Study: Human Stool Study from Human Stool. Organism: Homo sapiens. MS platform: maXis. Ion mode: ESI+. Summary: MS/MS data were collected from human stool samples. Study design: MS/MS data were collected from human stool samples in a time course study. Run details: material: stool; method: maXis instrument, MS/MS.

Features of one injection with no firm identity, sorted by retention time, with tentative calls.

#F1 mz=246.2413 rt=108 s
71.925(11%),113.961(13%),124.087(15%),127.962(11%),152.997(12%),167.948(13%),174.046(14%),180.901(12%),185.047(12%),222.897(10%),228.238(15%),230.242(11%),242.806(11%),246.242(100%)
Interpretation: Best ion formula, uncertain: C14H32NO2+. This scan alone may not settle the call. Some main peaks are unassigned, so the spectrum may be mixed.

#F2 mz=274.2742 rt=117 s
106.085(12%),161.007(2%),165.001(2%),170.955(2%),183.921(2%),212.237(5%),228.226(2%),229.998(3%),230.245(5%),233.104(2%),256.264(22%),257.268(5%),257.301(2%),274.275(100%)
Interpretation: Mass differences fit H2O to 256.264. Assigned ions: 256.264 C16H34NO+, 106.085 C4H12NO2+. Ion C16H36NO2+, likely [M+H]+ of C16H35NO2; structure open. Estimated probability 0.80.
Possible structures (probability): Palmitic acid, CCCCCCCCCCCCCCCC(=O)O as [M+NH4]+ 10% | Lauryldiethanolamine, CCCCCCCCCCCCN(CCO)CCO as [M+H]+ 5% | other 85%

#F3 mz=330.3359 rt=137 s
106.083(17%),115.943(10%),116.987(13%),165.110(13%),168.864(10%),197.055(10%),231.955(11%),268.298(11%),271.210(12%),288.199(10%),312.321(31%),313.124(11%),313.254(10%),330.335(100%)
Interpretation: Best ion formula, uncertain: C20H44NO2+. This scan alone may not settle the call.

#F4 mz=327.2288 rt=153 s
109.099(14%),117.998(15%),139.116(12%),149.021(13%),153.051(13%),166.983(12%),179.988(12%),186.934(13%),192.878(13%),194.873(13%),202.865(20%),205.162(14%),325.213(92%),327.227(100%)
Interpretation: Best ion formula, uncertain: C20H32NaO2+. This ion alone may not settle the call.

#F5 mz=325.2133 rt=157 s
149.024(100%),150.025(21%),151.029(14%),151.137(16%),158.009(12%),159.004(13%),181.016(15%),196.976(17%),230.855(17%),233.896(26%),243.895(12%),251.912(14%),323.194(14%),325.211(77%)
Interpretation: Composition C20H30NaO2+; not identified further. This ion alone may not settle the call. Some main peaks are unassigned, so the spectrum may be mixed.

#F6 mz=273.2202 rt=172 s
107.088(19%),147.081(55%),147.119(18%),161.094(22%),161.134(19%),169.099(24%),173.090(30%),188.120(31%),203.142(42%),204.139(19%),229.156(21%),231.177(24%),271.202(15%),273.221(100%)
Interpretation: Fragments: 231.177 C16H23O+, 229.156 C16H21O+, 203.142 C14H19O+, 161.134 C12H17+, 147.081 C10H11O+. Best ion formula, uncertain: C19H29O+. Some main peaks are unassigned, so the spectrum may be mixed.

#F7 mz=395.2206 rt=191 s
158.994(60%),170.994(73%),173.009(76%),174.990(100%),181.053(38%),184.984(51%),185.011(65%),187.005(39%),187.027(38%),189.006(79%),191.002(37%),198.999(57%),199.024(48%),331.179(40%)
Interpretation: Reads as metal adduct ion. This scan alone may not settle the call. Estimated probability 0.51.

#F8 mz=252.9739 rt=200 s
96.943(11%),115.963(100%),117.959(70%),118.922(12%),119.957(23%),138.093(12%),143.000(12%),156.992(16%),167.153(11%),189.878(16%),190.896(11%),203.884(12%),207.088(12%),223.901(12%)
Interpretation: Ranked ion formulas (unconfirmed): C9H5N2O3S2+, score 0.09. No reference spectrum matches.

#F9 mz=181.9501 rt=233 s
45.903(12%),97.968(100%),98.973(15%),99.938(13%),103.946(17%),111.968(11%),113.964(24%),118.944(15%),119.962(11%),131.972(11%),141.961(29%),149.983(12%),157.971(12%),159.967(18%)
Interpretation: Reads as inorganic or metal-containing ion. This scan alone may not settle the call. Estimated probability 0.78.

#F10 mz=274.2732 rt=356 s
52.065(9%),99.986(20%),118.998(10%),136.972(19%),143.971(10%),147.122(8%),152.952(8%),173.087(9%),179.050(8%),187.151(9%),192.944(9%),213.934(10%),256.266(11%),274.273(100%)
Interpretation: Best ion formula, uncertain: C16H36NO2+.

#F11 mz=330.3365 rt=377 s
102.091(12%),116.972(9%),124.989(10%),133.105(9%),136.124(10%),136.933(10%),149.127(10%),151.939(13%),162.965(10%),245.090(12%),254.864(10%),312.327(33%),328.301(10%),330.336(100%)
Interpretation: Mass differences fit H2O to 312.327. Best ion formula, uncertain: C20H44NO2+.

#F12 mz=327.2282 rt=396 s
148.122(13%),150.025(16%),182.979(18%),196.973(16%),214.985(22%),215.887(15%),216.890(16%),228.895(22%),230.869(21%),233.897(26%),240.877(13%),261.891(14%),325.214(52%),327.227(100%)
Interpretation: Best ion formula, uncertain: C20H32NaO2+. This ion alone may not settle the call. Some main peaks are unassigned, so the spectrum may be mixed.

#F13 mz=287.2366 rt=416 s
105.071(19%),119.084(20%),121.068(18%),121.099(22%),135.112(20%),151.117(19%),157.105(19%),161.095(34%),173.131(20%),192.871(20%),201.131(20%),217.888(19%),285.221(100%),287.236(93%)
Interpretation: Composition C20H31O+; not identified further.

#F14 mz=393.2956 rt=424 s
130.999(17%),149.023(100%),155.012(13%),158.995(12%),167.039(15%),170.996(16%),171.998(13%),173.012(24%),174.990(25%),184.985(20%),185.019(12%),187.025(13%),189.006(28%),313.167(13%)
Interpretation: Best ion formula, uncertain: C22H42NaO4+. This scan alone may not settle the call. Some main peaks are unassigned, so the spectrum may be mixed.

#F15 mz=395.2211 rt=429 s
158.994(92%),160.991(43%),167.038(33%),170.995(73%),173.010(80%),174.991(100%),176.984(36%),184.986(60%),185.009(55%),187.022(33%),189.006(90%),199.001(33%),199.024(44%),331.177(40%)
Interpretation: Reads as metal adduct ion. This scan alone may not settle the call. Estimated probability 0.57.

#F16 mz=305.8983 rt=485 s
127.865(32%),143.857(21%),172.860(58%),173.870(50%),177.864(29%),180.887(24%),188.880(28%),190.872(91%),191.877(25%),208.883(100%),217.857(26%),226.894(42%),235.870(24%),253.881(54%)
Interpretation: Reads as inorganic or metal-containing ion. Estimated probability 0.80.

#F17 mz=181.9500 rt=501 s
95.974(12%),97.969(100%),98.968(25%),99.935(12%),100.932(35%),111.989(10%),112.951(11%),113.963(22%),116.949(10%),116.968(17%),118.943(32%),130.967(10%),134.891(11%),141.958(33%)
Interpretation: Reads as inorganic or metal-containing ion. This scan alone may not settle the call. Estimated probability 0.78.

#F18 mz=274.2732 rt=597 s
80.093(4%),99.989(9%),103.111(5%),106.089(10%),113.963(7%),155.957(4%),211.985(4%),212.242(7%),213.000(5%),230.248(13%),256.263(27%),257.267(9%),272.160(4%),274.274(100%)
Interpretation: Mass differences fit H2O to 256.263. Assigned ions: 256.263 C16H34NO+, 230.248 C14H32NO+, 103.111 C6H15O+. Best ion formula, uncertain: C16H36NO2+.

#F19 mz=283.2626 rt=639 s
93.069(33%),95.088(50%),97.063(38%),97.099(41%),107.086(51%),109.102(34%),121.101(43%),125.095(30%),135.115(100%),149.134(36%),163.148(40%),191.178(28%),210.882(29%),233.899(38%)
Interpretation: Peaks explained: 149.134 C11H17+, 135.115 C10H15+, 121.101 C9H13+, 109.102 C8H13+, 107.086 C8H11+, 97.063 C6H9O+. Best ion formula, uncertain: C18H35O2+. Some main peaks are unassigned, so the spectrum may be mixed.

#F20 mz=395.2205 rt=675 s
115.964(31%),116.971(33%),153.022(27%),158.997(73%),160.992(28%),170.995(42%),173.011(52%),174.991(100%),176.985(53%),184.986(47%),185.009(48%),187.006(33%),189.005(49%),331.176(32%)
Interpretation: Reads as metal adduct ion. This scan alone may not settle the call. Estimated probability 0.54.

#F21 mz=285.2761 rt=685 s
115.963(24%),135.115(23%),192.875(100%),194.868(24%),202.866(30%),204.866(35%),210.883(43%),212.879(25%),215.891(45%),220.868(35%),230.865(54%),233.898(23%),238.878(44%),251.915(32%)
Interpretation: Reads as inorganic or metal-containing ion. This scan alone may not settle the call. Estimated probability 0.62.

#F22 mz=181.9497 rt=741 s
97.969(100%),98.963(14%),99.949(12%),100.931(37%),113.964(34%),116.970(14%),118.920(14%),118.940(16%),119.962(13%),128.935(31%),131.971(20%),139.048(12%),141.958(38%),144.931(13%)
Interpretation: Reads as inorganic or metal-containing ion. This scan alone may not settle the call. Estimated probability 0.78.

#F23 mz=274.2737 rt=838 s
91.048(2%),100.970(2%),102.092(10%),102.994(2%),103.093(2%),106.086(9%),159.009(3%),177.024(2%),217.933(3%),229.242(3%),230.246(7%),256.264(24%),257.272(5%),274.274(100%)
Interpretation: Mass differences fit H2O to 256.264. Peaks explained: 256.264 C16H34NO+, 230.246 C14H32NO+, 106.086 C4H12NO2+, 102.092 C5H12NO+. Best ion formula, uncertain: C16H36NO2+. Estimated probability 0.87.
Possible structures (probability): Palmitic acid, CCCCCCCCCCCCCCCC(=O)O as [M+NH4]+ 25% | Lauryldiethanolamine, CCCCCCCCCCCCN(CCO)CCO as [M+H]+ 4% | other 71%

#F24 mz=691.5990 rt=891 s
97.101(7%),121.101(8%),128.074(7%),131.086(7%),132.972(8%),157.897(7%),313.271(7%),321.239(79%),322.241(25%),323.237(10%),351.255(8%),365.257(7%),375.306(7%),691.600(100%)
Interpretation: Small ions: 97.101 C7H13+. Ranked ion formulas (unconfirmed): C40H84O6P+, score 0.29. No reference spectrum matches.

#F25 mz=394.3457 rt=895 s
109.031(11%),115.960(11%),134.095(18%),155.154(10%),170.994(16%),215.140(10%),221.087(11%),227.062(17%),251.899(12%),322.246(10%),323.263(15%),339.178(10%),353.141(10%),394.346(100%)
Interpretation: Best ion formula, uncertain: C28H44N+. This scan alone may not settle the call.

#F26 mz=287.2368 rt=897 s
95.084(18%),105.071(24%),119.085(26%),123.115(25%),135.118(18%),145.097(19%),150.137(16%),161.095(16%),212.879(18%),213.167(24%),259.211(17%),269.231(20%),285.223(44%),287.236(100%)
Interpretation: Composition C20H31O+; not identified further.

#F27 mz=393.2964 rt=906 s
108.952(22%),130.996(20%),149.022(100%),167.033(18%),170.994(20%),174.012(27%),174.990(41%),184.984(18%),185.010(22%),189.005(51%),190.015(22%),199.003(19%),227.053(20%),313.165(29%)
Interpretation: Best ion formula, uncertain: C22H42NaO4+. This spectrum alone may not be enough to confirm it. Some main peaks are unassigned, so the spectrum may be mixed.

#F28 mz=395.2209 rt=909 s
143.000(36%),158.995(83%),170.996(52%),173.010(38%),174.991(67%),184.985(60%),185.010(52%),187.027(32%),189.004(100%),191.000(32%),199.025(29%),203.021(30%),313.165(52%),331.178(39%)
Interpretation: Reads as metal adduct ion. This scan alone may not settle the call. Estimated probability 0.57.

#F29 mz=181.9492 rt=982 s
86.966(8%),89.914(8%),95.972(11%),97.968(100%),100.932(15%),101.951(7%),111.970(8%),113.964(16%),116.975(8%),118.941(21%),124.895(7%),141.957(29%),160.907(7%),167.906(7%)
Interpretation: Reads as inorganic or metal-containing ion. Estimated probability 0.80.
